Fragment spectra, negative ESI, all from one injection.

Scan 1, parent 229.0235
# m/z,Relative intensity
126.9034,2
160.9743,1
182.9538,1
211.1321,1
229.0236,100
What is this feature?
Reads as inorganic or metal-containing ion. This scan alone may not settle the call. (p = 0.78). Eluted at 985 s. CE 25.

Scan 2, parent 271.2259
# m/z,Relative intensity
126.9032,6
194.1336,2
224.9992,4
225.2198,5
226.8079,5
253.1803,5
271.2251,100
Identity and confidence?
Tentative composition C16H31O3-. This scan alone may not settle the call. Eluted at 983 s. CE 25.

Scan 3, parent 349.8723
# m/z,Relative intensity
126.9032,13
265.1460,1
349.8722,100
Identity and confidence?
Reads as inorganic or metal-containing ion. This scan alone may not settle the call. (p = 0.78). Eluted at 984 s. CE 25.

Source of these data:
Mass spectrometer: Thermo Q Exactive Plus Orbitrap
Preparation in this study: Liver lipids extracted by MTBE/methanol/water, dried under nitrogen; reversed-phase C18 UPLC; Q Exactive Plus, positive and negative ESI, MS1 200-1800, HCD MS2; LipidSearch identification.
Run type: pooled QC
Method: negative mode, reversed phase C18
Run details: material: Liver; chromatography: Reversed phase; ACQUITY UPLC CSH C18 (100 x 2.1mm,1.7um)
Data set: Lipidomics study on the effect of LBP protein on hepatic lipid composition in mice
